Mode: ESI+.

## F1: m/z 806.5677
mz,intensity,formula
184.071,100,C5H15NO4P+
806.569,26,C46H81NO8P+ (precursor)
185.075,7,
124.997,6,
803.550,5,
283.996,5,
631.570,5,
747.464,4,
451.191,4,
413.220,4,
242.032,3,
547.269,3,
86.096,3,
133.065,3,
ID: Likely the lipid PC 38:6 (C46H80NO8P, [M+H]+). (p = 0.74). RT = 10.4 min

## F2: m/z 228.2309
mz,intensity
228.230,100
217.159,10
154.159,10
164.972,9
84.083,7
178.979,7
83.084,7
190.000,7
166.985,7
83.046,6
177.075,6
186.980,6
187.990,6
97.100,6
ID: Tentative composition C14H30NO+. RT = 10.3 min

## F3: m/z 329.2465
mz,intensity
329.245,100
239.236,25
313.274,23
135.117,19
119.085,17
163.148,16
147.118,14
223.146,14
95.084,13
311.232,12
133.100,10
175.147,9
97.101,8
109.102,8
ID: The ion is C22H33O2+. RT = 10.3 min

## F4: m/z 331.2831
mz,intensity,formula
239.234,100,C16H31O+
313.271,91,C19H37O3+
329.245,53,
314.281,24,
85.100,21,C6H13+
81.069,19,C6H9+
109.098,17,
95.083,15,
257.245,14,C16H33O2+
133.099,11,C10H13+
111.117,10,
329.200,7,
123.113,7,
193.117,7,
ID: Tentatively the lipid MG 16:0 (C19H38O4, [M+H]+). (p = 0.64). RT = 10.3 min

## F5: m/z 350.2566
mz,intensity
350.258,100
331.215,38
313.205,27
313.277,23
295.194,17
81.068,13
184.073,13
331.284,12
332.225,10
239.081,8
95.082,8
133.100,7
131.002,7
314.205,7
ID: Low-mass fragments fit 133.100 C10H13+. RT = 10.3 min

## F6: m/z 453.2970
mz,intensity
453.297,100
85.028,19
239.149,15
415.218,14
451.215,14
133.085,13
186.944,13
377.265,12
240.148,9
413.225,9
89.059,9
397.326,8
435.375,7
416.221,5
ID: Low-mass fragments fit 89.059 C4H9O2+, 85.028 C4H5O2+. RT = 10.4 min

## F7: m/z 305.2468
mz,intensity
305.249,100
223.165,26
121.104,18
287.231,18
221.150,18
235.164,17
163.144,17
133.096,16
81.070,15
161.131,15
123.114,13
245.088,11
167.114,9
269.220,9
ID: Low-mass fragments fit 161.131 C12H17+, 81.070 C6H9+. RT = 10.4 min

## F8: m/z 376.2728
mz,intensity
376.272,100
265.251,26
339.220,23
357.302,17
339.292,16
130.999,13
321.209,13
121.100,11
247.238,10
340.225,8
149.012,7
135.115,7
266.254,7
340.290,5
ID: Low-mass fragments fit 135.115 C10H15+, 121.100 C9H13+. RT = 10.4 min

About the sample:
Sample origin: Mus musculus
MS platform: maXis
Health: autism spectrum disorder model
Project: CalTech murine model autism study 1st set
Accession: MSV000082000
